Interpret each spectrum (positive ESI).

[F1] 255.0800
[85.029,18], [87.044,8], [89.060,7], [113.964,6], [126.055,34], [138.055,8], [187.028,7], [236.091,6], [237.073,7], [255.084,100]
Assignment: Ranked ion formulas (unconfirmed): C11H15N2O3S+, score 0.75. If right, neutral C11H14N2O3S, [M+H]+. Under C11H15N2O3S+: fragments: 138.055 C7H8NO2+, 126.055 C6H8NO2+, 113.964 C3NO2S+, 87.044 C4H7O2+, 85.029 C4H5O2+. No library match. Eluted at 0.5 min.

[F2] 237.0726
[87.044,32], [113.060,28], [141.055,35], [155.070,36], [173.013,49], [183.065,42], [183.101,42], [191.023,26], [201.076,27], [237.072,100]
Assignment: Ion formula probably C10H14NaO5+. Another ion of the same compound would help confirm this. Eluted at 0.5 min.
Peaks: 237.072 = C10H14NaO5+ (precursor); 201.076 = C9H13O5+ (CHNa lost); 183.065 = C9H11O4+ (CH3NaO lost); 155.070 = C8H11O3+ (C2H3NaO2 lost); 141.055 = C7H9O3+ (C3H5NaO2 lost); 113.060 = C6H9O2+; 87.044 = C4H7O2+

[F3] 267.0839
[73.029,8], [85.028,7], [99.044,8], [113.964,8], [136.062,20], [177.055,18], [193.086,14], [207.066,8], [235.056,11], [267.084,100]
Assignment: Ion formula probably C11H16NaO6+. This scan alone may not settle the call. Eluted at 0.5 min.
Peaks: 267.084 = C11H16NaO6+ (precursor); 207.066 = C11H11O4+ (H5NaO2 lost); 193.086 = C11H13O3+ (H3NaO3 lost); 177.055 = C10H9O3+ (CH7NaO3 lost); 99.044 = C5H7O2+; 85.028 = C4H5O2+; 73.029 = C3H5O2+

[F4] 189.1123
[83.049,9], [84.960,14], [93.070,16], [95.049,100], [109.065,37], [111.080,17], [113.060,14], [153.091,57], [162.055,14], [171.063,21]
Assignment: Ion C9H17O4+, likely [M+H]+ of C9H16O4; structure open. Eluted at 0.5 min.
Peaks: 153.091 = C9H13O2+ (2 H2O lost); 113.060 = C6H9O2+ (C3H8O2 lost); 111.080 = C7H11O+ (C2H6O3 lost); 109.065 = C7H9O+ (C2H8O3 lost); 95.049 = C6H7O+ (C3H10O3 lost); 93.070 = C7H9+ (C2H8O4 lost); 83.049 = C5H7O+

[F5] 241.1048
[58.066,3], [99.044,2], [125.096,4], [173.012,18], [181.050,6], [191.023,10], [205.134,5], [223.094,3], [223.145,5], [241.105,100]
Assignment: Precursor loses H2O to 223.094. Small ions: 58.066 C3H8N+. Formula: undetermined. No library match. Eluted at 0.5 min.

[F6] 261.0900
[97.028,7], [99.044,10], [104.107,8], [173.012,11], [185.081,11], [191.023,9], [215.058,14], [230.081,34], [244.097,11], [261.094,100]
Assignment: Small ions: 104.107 C5H14NO+. Formula: undetermined. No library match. Eluted at 0.5 min.

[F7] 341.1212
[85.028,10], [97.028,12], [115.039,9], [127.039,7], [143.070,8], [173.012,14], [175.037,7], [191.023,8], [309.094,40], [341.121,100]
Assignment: Small ions: 115.039 C5H7O3+, 85.028 C4H5O2+. Formula: undetermined. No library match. Eluted at 0.5 min.

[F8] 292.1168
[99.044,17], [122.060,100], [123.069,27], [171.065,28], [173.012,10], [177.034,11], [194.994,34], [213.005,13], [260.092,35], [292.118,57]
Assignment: Ion formula probably C15H18NO5+. Eluted at 0.5 min.
Peaks: 292.118 = C15H18NO5+ (precursor); 260.092 = C14H14NO4+ (CH4O lost); 171.065 = C8H11O4+; 122.060 = C7H8NO+; 99.044 = C5H7O2+

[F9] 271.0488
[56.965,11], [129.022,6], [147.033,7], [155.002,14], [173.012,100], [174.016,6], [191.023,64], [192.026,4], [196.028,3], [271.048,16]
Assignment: Likely metal adduct ion. Eluted at 0.5 min.

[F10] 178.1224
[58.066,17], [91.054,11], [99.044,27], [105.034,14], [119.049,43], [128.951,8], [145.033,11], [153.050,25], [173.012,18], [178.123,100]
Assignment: Likely trimethyl(phenacyl)azanium, C[N+](C)(C)CC(=O)c1ccccc1 (C11H16NO, [M]+). Eluted at 0.5 min.

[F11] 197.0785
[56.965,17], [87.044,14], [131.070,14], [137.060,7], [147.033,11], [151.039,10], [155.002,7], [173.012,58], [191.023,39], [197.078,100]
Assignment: Ion formula probably C8H14NaO4+. This scan alone may not settle the call. Much of the strong signal is not assigned to this ion. Eluted at 0.5 min.

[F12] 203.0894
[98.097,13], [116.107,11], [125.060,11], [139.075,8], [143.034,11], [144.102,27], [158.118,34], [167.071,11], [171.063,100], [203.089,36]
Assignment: Ion C7H16NaO5+, likely [M+Na]+ of C7H16O5; structure open. This scan alone may not settle the call. Eluted at 0.5 min.
Structure candidates for C7H16O5 [M+Na]+, most likely first: COC(CC(O)C(O)CO)OC (in silico), p=7%; COC(OC)C(O)C(O)C(C)O (in silico), p=4%; other, p=89%
Peaks: 203.089 = C7H16NaO5+ (precursor); 171.063 = C6H12NaO4+ (CH4O lost); 125.060 = C7H9O2+ (H7NaO3 lost)

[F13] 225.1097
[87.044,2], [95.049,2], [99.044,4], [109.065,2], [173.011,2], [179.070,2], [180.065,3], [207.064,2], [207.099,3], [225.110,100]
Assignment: Ion C10H18NaO4+, likely [M+Na]+ of C10H18O4; structure open. This scan alone may not settle the call. Eluted at 0.5 min.
Peaks: 225.110 = C10H18NaO4+ (precursor); 207.099 = C10H16NaO3+ (H2O lost); 109.065 = C7H9O+; 99.044 = C5H7O2+; 95.049 = C6H7O+; 87.044 = C4H7O2+

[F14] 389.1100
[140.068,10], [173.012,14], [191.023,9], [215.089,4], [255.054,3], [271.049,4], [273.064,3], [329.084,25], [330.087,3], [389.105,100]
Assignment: Formula: undetermined. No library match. Eluted at 0.5 min.

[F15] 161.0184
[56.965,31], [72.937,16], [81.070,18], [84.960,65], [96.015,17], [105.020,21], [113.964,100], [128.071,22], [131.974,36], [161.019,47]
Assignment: Formula: undetermined. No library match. Eluted at 0.5 min.

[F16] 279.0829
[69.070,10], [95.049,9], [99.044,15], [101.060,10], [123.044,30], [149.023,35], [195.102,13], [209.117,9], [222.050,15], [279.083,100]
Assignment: Ion formula probably C12H16NaO6+. This scan alone may not settle the call. Eluted at 0.5 min.
Structure candidates for C12H16O6 [M+Na]+, most likely first: phenylglucoside, OCC1OC(Oc2ccccc2)C(O)C(O)C1O, p=15%; other, p=85%
Peaks: 279.083 = C12H16NaO6+ (precursor); 222.050 = C9H11NaO5+•; 195.102 = C11H15O3+ (CHNaO3 lost); 149.023 = C8H5O3+; 123.044 = C7H7O2+; 101.060 = C5H9O2+; 99.044 = C5H7O2+; 95.049 = C6H7O+; 69.070 = C5H9+

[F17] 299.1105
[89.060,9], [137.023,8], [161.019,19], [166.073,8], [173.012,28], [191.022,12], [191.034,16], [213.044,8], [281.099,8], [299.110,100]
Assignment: Ion formula probably C12H20NaO7+. This scan alone may not settle the call. Eluted at 0.5 min.

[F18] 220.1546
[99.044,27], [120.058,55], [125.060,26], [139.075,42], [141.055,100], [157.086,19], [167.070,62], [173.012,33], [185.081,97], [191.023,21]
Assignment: Formula: undetermined. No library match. Eluted at 0.6 min.

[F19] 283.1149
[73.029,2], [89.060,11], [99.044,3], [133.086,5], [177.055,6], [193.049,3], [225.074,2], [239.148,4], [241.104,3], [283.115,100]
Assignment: Ion C12H20NaO6+, likely [M+Na]+ of C12H20O6; structure open. Eluted at 0.6 min.
Peaks: 283.115 = C12H20NaO6+ (precursor); 241.104 = C10H18NaO5+ (C2H2O lost); 225.074 = C9H14NaO5+ (C3H6O lost); 177.055 = C10H9O3+; 133.086 = C6H13O3+; 99.044 = C5H7O2+; 89.060 = C4H9O2+; 73.029 = C3H5O2+

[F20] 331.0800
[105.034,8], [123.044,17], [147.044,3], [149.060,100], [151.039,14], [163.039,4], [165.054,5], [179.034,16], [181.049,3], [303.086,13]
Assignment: Precursor loses CO to 303.086. Ranked ion formulas (unconfirmed): C11H16N4O6P+, score 0.09. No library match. Eluted at 0.6 min.

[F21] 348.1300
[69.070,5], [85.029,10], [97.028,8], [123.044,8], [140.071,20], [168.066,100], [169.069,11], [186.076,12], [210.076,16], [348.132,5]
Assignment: Ion C14H22NO9+, likely [M+H]+ of C14H21NO9; structure open. Eluted at 0.6 min.
Peaks: 348.132 = C14H22NO9+ (precursor); 210.076 = C10H12NO4+; 186.076 = C8H12NO4+; 168.066 = C8H10NO3+; 140.071 = C7H10NO2+; 123.044 = C7H7O2+; 97.028 = C5H5O2+; 85.029 = C4H5O2+; 69.070 = C5H9+

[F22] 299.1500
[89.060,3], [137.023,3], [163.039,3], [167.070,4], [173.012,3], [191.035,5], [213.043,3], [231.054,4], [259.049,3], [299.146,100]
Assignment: Small ions: 89.060 C4H9O2+. Formula: undetermined. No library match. Eluted at 0.6 min.

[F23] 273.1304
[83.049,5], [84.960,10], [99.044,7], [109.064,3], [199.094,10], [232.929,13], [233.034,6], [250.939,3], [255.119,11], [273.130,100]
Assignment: Composition C11H22NaO6+; not identified further. This scan alone may not settle the call. Eluted at 0.6 min.

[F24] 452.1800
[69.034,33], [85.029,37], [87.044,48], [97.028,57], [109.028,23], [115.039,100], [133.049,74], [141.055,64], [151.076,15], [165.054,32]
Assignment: Small ions: 115.039 C5H7O3+, 87.044 C4H7O2+, 85.029 C4H5O2+, 69.034 C4H5O+. Formula: undetermined. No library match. Eluted at 0.6 min.

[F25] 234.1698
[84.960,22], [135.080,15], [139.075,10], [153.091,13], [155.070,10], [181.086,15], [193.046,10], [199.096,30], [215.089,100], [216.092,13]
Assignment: Ion C11H24NO4+, likely [M+NH4]+ of C11H20O4; structure open. Much of the strong signal is not assigned to this ion. Eluted at 0.6 min.

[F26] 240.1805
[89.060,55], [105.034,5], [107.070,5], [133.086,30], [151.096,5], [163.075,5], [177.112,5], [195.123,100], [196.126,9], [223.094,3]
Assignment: Likely 3,6,9,12-Tetraoxatetradecan-1-ol, CCOCCOCCOCCOCCO (C10H22O5, [M+NH4]+). Class: Organooxygen compounds. Eluted at 0.6 min.
Structure candidates for C10H22O5 [M+NH4]+, most likely first: 3,6,9,12-Tetraoxatetradecan-1-ol, CCOCCOCCOCCOCCO, p=73%; other, p=27%
Peaks: 195.123 = C8H19O5+ (C2H7N lost); 177.112 = C8H17O4+ (C2H9NO lost); 151.096 = C6H15O4+ (C4H11NO lost); 107.070 = C4H11O3+; 89.060 = C4H9O2+

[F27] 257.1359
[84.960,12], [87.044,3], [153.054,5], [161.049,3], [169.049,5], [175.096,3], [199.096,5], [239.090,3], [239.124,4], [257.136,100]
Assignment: Composition C11H22NaO5+; not identified further. Another ion of the same compound would help confirm this. Eluted at 0.6 min.

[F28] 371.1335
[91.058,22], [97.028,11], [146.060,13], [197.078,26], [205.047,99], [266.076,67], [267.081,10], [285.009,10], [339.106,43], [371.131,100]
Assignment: Formula: undetermined. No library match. Eluted at 0.6 min.

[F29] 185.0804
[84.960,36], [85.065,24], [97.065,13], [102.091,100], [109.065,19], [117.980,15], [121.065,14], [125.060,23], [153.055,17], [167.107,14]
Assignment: Composition C9H13O4+; not identified further. Eluted at 0.6 min.

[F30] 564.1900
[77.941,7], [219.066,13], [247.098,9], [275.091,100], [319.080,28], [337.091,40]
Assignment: Ion C23H34NO15+, likely [M+NH4]+ of C23H30O15; structure open. Eluted at 0.6 min.
Peaks: 337.091 = C16H17O8+; 275.091 = C15H15O5+; 219.066 = C12H11O4+

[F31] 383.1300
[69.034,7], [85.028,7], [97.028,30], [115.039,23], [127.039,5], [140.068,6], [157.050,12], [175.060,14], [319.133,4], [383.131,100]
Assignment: Ion formula probably C16H24NaO9+. This scan alone may not settle the call. Eluted at 0.6 min.
Peaks: 383.131 = C16H24NaO9+ (precursor); 175.060 = C7H11O5+; 157.050 = C7H9O4+; 127.039 = C6H7O3+; 115.039 = C5H7O3+; 97.028 = C5H5O2+; 85.028 = C4H5O2+; 69.034 = C4H5O+

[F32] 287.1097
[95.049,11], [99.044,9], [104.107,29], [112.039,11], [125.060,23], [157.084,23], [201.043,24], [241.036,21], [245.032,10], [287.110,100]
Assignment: Ion formula probably C11H20NaO7+. Another ion of the same compound would help confirm this. Eluted at 0.6 min.
Peaks: 287.110 = C11H20NaO7+ (precursor); 157.084 = C6H14NaO3+; 125.060 = C7H9O2+; 99.044 = C5H7O2+; 95.049 = C6H7O+

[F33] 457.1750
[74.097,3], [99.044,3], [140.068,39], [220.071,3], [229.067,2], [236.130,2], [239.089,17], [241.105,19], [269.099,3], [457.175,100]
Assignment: Small ions: 99.044 C5H7O2+, 74.097 C4H12N+. Formula: undetermined. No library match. Eluted at 0.6 min.

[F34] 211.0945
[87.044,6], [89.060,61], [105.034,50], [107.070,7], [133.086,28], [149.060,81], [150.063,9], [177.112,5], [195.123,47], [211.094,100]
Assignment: Ion C9H16NaO4+, likely [M+Na]+ of C9H16O4; structure open. Another ion of the same compound would help confirm this. Eluted at 0.6 min.
Peaks: 211.094 = C9H16NaO4+ (precursor); 133.086 = C6H13O3+ (C3H3NaO lost); 107.070 = C4H11O3+; 105.034 = C7H5O+; 89.060 = C4H9O2+; 87.044 = C4H7O2+

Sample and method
Source: Homo sapiens
Acquired on: Q Exactive
This injection: method: C18 reverse phase, positive ESI, Q Exactive; material: arm skin swab; time: day 7; extract: ethanol-water (9:1)
Tags: SEED, untargeted metabolomics, fecal
